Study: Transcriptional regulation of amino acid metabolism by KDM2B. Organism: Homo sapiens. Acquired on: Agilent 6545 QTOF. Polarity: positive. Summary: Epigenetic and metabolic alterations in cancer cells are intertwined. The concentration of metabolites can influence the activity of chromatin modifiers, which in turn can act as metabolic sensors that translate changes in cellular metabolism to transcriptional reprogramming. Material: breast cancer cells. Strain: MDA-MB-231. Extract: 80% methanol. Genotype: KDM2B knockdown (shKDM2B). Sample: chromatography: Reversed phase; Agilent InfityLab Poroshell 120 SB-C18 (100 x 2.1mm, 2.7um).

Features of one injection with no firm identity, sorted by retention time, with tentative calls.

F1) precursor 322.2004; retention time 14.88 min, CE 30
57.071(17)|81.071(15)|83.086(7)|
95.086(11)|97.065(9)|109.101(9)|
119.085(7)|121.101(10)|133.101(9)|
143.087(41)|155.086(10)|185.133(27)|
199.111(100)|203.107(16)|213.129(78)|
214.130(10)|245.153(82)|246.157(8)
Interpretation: Ion C18H28NO4+, likely [M+NH4]+ of C18H24O4; structure open.
Structure candidates for C18H24O4 [M+NH4]+, most likely first: 0.08 CCC1(CC)c2ccccc2CC(C(=O)OC)C1C(=O)OC; 0.05 COC(=O)C1Cc2ccccc2C(C)(C(C)C)C1C(=O)OC; 0.87 none of these

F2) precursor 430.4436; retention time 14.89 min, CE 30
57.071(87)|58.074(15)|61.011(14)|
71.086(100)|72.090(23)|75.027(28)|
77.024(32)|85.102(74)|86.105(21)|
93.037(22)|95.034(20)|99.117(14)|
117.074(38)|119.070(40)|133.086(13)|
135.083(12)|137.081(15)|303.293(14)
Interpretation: Fragments with one fitting formula: 133.086 C6H13O3+, 119.070 C5H11O3+, 99.117 C7H15+, 85.102 C6H13+, 77.024 C2H5O3+, 71.086 C5H11+.

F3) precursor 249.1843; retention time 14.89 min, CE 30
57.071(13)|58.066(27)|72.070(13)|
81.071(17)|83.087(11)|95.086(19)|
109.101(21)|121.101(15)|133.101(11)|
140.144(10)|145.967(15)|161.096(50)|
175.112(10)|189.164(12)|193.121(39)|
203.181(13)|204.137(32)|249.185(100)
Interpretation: Losses from the precursor: CH2O2 to 203.181, C2H4O2 to 189.164. Main product ions: 161.096 C11H13O+, 109.101 C8H13+, 95.086 C7H11+, 81.071 C6H9+. Tentative composition C16H25O2+.
Structure candidates for C16H24O2 [M+H]+, most likely first: 0.09 CC1=CC(OC=O)CC(C)C2CC(=C(C)C)CC12; 0.03 CC1C(O)CCC2=CC(=O)C(C(C)(C)C)=CC21C; 0.88 none of these
